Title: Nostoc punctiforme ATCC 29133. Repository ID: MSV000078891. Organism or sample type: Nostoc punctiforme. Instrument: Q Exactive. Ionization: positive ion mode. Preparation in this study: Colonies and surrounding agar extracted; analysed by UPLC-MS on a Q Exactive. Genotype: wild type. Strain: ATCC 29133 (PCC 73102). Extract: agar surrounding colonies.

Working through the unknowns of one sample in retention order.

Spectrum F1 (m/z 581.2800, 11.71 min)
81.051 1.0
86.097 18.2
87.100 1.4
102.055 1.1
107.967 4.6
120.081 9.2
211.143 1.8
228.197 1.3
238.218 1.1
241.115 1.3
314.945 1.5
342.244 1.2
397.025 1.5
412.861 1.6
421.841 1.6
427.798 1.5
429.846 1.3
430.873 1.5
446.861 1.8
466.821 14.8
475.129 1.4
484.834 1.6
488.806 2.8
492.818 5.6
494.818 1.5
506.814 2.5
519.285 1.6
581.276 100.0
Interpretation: Small ions: 120.081 C8H10N+, 102.055 C4H8NO2+, 86.097 C5H12N+. Often a marker: 120.081 (phenylalanine immonium), 86.097 (leucine or isoleucine immonium); isomers are possible.

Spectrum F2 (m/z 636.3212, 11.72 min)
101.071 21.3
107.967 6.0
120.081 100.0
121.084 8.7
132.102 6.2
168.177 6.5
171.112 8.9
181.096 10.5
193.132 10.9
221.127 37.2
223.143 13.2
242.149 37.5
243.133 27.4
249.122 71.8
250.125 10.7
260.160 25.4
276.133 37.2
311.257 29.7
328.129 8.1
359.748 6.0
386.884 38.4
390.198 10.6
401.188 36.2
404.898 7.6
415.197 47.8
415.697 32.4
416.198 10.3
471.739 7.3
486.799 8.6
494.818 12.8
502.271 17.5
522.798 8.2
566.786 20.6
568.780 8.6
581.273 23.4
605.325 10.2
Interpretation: Small ions: 120.081 C8H10N+, 101.071 C4H9N2O+. Often a marker: 120.081 (phenylalanine immonium); isomers are possible.

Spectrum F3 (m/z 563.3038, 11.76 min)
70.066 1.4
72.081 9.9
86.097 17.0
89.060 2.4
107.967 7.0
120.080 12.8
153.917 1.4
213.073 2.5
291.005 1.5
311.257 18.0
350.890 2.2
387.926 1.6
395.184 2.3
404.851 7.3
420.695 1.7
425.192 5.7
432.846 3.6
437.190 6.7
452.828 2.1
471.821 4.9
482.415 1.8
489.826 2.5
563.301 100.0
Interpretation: Small ions: 120.080 C8H10N+, 89.060 C4H9O2+, 86.097 C5H12N+, 72.081 C4H10N+, 70.066 C4H8N+. Often a marker: 120.080 (phenylalanine immonium), 86.097 (leucine or isoleucine immonium); isomers are possible.

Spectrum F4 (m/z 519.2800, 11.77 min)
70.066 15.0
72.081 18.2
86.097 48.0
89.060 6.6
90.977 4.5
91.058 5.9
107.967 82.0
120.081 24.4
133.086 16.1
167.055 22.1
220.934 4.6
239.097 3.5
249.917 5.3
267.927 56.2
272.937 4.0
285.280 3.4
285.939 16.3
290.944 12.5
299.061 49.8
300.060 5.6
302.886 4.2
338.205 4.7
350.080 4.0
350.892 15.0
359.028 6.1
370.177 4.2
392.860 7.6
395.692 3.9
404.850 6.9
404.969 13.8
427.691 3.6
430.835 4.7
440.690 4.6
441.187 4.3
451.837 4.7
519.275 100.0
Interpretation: Small ions: 120.081 C8H10N+, 89.060 C4H9O2+, 86.097 C5H12N+, 72.081 C4H10N+, 70.066 C4H8N+. Often a marker: 120.081 (phenylalanine immonium), 86.097 (leucine or isoleucine immonium), 70.066 (proline immonium); isomers are possible.

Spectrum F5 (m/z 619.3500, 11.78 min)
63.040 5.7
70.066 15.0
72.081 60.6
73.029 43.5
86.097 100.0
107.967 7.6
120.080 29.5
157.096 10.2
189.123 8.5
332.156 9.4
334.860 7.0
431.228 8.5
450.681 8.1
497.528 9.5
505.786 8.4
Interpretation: Small ions: 120.080 C8H10N+, 86.097 C5H12N+, 73.029 C3H5O2+, 72.081 C4H10N+, 70.066 C4H8N+. Often a marker: 120.080 (phenylalanine immonium), 86.097 (leucine or isoleucine immonium); isomers are possible.

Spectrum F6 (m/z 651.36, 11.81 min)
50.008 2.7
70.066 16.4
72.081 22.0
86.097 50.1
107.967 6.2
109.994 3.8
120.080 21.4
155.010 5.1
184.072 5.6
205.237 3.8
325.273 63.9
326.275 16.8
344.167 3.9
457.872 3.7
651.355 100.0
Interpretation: Small ions: 120.080 C8H10N+, 86.097 C5H12N+, 72.081 C4H10N+, 70.066 C4H8N+. Often a marker: 120.080 (phenylalanine immonium), 70.066 (proline immonium); isomers are possible.

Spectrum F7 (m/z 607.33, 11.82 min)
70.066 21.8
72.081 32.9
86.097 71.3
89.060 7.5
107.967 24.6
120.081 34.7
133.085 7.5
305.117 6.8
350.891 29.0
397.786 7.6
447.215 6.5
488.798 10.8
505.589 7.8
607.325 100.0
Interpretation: Small ions: 120.081 C8H10N+, 89.060 C4H9O2+, 86.097 C5H12N+, 72.081 C4H10N+, 70.066 C4H8N+. Often a marker: 120.081 (phenylalanine immonium), 86.097 (leucine or isoleucine immonium), 70.066 (proline immonium); isomers are possible.

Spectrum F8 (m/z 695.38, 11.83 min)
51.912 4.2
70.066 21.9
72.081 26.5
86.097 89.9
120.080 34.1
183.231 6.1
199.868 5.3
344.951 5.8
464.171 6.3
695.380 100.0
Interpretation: Small ions: 120.080 C8H10N+, 86.097 C5H12N+, 72.081 C4H10N+, 70.066 C4H8N+. Often a marker: 120.080 (phenylalanine immonium), 86.097 (leucine or isoleucine immonium), 70.066 (proline immonium); isomers are possible.
